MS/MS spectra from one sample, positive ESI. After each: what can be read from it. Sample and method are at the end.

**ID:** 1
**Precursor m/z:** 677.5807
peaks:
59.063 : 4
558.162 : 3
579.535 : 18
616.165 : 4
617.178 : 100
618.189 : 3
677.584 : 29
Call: Ion formula C41H77N2O5+; adduct and structure open. Another ion of the same compound would help confirm this. Some main peaks are unassigned, so the spectrum may be mixed. Retention 469 s.

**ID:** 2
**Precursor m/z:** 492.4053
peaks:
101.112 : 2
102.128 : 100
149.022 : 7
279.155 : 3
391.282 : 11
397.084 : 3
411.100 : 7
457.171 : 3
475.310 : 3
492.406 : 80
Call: Tentative composition C30H54NO4+. This scan alone may not settle the call. Retention 457 s.
Peak formulas, by exact mass: m/z 149.022 C8H5O3+; m/z 391.282 C24H39O4+; m/z 492.406 precursor

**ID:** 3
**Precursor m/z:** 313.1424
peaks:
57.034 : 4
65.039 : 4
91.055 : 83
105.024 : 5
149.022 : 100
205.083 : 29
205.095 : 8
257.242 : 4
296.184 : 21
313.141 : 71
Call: Ion formula C19H21O4+; adduct and structure open. This scan alone may not settle the call. Retention 459 s.

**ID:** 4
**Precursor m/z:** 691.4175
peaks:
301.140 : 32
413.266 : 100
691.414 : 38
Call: Tentative composition C40H60NaO8+. This scan alone may not settle the call. Retention 455 s.
Peak formulas, by exact mass: m/z 301.140 C16H22NaO4+; m/z 691.414 precursor

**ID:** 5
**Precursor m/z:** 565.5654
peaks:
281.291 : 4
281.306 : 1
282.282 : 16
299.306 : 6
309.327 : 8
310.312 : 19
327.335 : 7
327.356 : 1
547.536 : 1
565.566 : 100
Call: [M+H]+ of C36H72N2O2; probably N-[2-(hexadecanoylamino)ethyl]octadecanamide, CCCCCCCCCCCCCCCCCC(=O)NCCNC(=O)CCCCCCCCCCCCCCC or a near isomer. Likely class: Fatty Acyls. Retention 469 s.
Structure candidates for C36H72N2O2 [M+H]+, most likely first: 0.73 N-[2-(hexadecanoylamino)ethyl]octadecanamide, CCCCCCCCCCCCCCCCCC(=O)NCCNC(=O)CCCCCCCCCCCCCCC; 0.27 none of these
Peak formulas, by exact mass: m/z 299.306 C18H39N2O+; m/z 309.327 C20H41N2+; m/z 310.312 C20H40NO+; m/z 327.335 C20H43N2O+; m/z 565.566 precursor

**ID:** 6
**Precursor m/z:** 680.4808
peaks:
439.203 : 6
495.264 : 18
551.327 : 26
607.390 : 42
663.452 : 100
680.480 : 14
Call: Tentatively Tris(2,4-di-tert-butylphenyl)phosphate, CC(C)(C)c1ccc(OP(=O)(Oc2ccc(C(C)(C)C)cc2C(C)(C)C)Oc2ccc(C(C)(C)C)cc2C(C)(C)C)c(C(C)(C)C)c1 (C42H63O4P, [M+NH4]+). Retention 457 s.
Structure candidates for C42H63O4P [M+NH4]+, most likely first: 0.61 Tris(2,4-di-tert-butylphenyl)phosphate, CC(C)(C)c1ccc(OP(=O)(Oc2ccc(C(C)(C)C)cc2C(C)(C)C)Oc2ccc(C(C)(C)C)cc2C(C)(C)C)c(C(C)(C)C)c1; 0.04 tris(3,5-ditert-butylphenyl) phosphate, CC(C)(C)c1cc(OP(=O)(Oc2cc(C(C)(C)C)cc(C(C)(C)C)c2)Oc2cc(C(C)(C)C)cc(C(C)(C)C)c2)cc(C(C)(C)C)c1; 0.35 none of these
Peak formulas, by exact mass: m/z 439.203 C26H32O4P+; m/z 495.264 C30H40O4P+; m/z 551.327 C34H48O4P+; m/z 607.390 C38H56O4P+; m/z 663.452 C42H64O4P+; m/z 680.480 precursor

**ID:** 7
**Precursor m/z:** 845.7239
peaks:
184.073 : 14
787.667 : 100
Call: A weak lead: HexCer 42:1;O3, C48H93NO9, [M+NH4]+. This scan alone may not settle the call. Retention 468 s.
Peak formulas, by exact mass: m/z 787.667 C46H91O9+

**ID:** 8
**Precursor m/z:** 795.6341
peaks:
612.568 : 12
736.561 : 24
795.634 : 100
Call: C44H89N2NaO6P+; most likely C44H89N2O6P as [M+Na]+. No structure assigned. Likely class: Sphingolipids. Retention 449 s.
Peak formulas, by exact mass: m/z 736.561 C41H80NNaO6P+; m/z 795.634 precursor

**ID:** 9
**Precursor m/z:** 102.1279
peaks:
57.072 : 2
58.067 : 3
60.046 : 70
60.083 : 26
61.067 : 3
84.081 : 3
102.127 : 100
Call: Tentative composition C6H16N+. Retention 471 s.

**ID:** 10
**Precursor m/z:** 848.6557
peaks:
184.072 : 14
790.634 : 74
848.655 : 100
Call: Tentative composition C50H91NO7P+. This scan alone may not settle the call. Retention 462 s.

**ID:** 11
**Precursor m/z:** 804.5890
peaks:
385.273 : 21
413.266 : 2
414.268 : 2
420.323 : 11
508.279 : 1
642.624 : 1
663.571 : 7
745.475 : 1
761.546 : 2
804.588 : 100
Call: Likely the lipid PE O-42:7 (C47H82NO7P, [M+H]+). Retention 467 s.
Peak formulas, by exact mass: m/z 508.279 C27H43NO6P+; m/z 663.571 C45H75O3+; m/z 761.546 C45H78O7P+; m/z 804.588 precursor

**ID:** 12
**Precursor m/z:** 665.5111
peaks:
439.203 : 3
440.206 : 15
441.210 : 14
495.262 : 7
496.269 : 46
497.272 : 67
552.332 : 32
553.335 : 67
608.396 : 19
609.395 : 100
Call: Ion formula C41H70NaO5+; adduct and structure open. Another ion of the same compound would help confirm this. Retention 461 s.

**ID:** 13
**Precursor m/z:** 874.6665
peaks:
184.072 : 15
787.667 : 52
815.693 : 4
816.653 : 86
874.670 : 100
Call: Tentative composition C52H93NO7P+. Retention 463 s.

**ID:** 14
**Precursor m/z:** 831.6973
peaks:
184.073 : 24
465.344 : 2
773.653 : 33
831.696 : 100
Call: A weak lead: SM 42:1;O3, C47H95N2O7P, [M+H]+. This scan alone may not settle the call. Retention 450 s.
Peak formulas, by exact mass: m/z 184.073 C5H15NO4P+; m/z 465.344 C23H50N2O5P+; m/z 773.653 C44H90N2O6P+; m/z 831.696 precursor

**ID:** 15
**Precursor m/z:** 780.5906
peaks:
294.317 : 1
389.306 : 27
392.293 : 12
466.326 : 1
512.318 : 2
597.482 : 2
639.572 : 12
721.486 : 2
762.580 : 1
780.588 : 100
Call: A weak lead: PE O-40:5, C45H82NO7P, [M+H]+. Retention 460 s.
Peak formulas, by exact mass: m/z 389.306 C25H41O3+; m/z 639.572 C43H75O3+; m/z 762.580 C45H81NO6P+; m/z 780.588 precursor

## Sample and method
Source: Mus musculus
Study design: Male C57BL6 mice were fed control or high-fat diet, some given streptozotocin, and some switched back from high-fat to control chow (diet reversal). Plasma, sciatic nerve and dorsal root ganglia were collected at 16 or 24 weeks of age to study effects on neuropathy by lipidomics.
Treatment: high-fat diet plus streptozotocin
Material: plasma
Strain: C57BL/6
Time: 16 weeks of age
Title: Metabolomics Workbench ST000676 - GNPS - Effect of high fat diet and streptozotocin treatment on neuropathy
